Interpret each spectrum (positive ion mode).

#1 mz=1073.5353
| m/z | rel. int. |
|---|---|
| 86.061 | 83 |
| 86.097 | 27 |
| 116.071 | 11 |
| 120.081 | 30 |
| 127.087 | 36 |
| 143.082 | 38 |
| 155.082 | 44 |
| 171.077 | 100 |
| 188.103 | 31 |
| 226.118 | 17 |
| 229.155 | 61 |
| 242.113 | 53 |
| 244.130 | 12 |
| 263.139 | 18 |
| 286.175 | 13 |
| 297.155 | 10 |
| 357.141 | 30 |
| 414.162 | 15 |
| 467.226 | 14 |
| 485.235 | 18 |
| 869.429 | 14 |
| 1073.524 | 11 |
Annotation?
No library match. No confident formula. Low-mass fragments fit 171.077 C7H11N2O3+, 155.082 C7H11N2O2+, 143.082 C6H11N2O2+, 127.087 C6H11N2O+, 120.081 C8H10N+, 116.071 C5H10NO2+, 86.061 C4H8NO+. Commonly read as 120.081 (phenylalanine immonium), though other structures fit. Elutes at 225 s.

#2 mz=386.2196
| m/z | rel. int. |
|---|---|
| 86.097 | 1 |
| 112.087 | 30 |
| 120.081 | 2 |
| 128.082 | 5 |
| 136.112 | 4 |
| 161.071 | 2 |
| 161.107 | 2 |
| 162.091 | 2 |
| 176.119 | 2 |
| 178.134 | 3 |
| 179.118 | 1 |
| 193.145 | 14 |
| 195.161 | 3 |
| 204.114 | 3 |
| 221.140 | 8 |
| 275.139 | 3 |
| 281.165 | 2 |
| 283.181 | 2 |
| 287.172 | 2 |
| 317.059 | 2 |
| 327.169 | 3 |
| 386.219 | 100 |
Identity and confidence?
Likely formula C20H27N5O3 ([M+H]+, ion C20H28N5O3+). Elutes at 226 s.
Fragment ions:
  386.219 C20H28N5O3+ (precursor)
  283.181 C18H23N2O+
  281.165 C18H21N2O+
  275.139 C15H19N2O3+
  204.114 C11H14N3O+
  195.161 C10H19N4+
  193.145 C10H17N4+
  179.118 C10H15N2O+
  178.134 C10H16N3+
  176.119 C10H14N3+
  162.091 C10H12NO+
  161.107 C10H13N2+
  161.071 C9H9N2O+
  136.112 C9H14N+
  128.082 C5H10N3O+
  120.081 C8H10N+
  112.087 C5H10N3+
  86.097 C5H12N+

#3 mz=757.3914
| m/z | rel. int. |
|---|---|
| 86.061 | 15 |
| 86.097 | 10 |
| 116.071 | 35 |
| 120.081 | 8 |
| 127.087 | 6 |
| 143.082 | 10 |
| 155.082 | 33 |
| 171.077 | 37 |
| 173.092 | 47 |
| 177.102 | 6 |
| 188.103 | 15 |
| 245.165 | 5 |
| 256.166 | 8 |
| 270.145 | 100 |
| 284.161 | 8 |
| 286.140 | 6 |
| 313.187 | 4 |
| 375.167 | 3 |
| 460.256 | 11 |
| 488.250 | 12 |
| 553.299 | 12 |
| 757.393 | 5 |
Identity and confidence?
Ion formula probably C36H53N8O10+. Elutes at 226 s.
Fragment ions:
  757.393 C36H53N8O10+ (precursor)
  553.299 C25H41N6O8+
  286.140 C12H20N3O5+
  284.161 C13H22N3O4+
  270.145 C12H20N3O4+
  256.166 C12H22N3O3+
  245.165 C15H21N2O+
  188.103 C7H14N3O3+
  177.102 C10H13N2O+
  173.092 C7H13N2O3+
  171.077 C7H11N2O3+
  155.082 C7H11N2O2+
  143.082 C6H11N2O2+
  127.087 C6H11N2O+
  120.081 C8H10N+
  116.071 C5H10NO2+
  86.097 C5H12N+
  86.061 C4H8NO+

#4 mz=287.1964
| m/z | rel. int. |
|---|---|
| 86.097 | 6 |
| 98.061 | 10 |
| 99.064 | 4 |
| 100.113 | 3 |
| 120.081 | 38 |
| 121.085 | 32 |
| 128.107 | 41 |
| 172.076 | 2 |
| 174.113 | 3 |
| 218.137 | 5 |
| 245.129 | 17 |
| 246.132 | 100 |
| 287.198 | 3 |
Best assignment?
Likely formula C14H26N2O4 ([M+H]+, ion C14H27N2O4+). Elutes at 228 s.

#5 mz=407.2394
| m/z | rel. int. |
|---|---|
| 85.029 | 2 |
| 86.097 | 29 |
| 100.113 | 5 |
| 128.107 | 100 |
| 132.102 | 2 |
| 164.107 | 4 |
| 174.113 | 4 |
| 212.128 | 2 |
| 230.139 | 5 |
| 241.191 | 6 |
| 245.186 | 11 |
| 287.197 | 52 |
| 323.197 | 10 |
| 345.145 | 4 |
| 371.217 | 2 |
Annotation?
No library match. Tentative formulas, best first: C18H35N2O8+ (96% of fragment height). Assuming C18H35N2O8+: fragments: 323.197 C17H27N2O4+, 287.197 C14H27N2O4+, 245.186 C12H25N2O3+, 241.191 C13H25N2O2+, 230.139 C11H20NO4+, 174.113 C8H16NO3+, 164.107 C10H14NO+, 128.107 C7H14NO+, 100.113 C6H14N+, 86.097 C5H12N+. Losses from the precursor: C6H10O5 to 245.186. Elutes at 229 s.

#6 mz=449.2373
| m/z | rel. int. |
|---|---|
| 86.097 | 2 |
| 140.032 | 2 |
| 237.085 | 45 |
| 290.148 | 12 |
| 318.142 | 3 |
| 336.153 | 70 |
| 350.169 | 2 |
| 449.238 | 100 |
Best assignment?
Likely formula C20H34N4O6 ([M+Na]+, ion C20H34N4NaO6+). Elutes at 229 s.
Fragment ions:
  449.238 C20H34N4NaO6+ (precursor)
  336.153 C14H23N3NaO5+
  290.148 C13H21N3NaO3+
  237.085 C9H14N2NaO4+

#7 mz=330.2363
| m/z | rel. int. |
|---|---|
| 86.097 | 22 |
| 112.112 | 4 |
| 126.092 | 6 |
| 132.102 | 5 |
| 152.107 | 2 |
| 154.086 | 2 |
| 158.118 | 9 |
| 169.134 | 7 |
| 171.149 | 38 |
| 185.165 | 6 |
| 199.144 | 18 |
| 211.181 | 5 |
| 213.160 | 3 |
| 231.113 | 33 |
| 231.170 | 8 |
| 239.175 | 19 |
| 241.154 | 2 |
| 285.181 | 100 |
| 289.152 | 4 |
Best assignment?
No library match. No confident formula. Low-mass fragments fit 126.092 C7H12NO+, 86.097 C5H12N+. Commonly read as 86.097 (leucine or isoleucine immonium), though other structures fit. Elutes at 230 s.

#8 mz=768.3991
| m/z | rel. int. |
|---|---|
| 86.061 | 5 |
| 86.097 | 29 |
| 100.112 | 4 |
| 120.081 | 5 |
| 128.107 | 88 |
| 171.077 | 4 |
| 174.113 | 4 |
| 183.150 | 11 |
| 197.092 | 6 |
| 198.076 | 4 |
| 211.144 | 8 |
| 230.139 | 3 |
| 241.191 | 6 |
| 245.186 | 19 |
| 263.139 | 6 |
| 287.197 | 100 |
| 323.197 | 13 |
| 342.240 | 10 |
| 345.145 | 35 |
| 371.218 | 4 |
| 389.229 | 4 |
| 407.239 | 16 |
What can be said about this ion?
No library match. No confident formula. Low-mass fragments fit 128.107 C7H14NO+, 120.081 C8H10N+, 86.097 C5H12N+. Commonly read as 86.097 (leucine or isoleucine immonium), though other structures fit. Elutes at 231 s.

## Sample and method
Mass spectrometer: Q Exactive
Run type: medium control
Medium: iron-supplemented medium
Method: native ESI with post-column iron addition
Extract: PPL SPE, not acidified
Data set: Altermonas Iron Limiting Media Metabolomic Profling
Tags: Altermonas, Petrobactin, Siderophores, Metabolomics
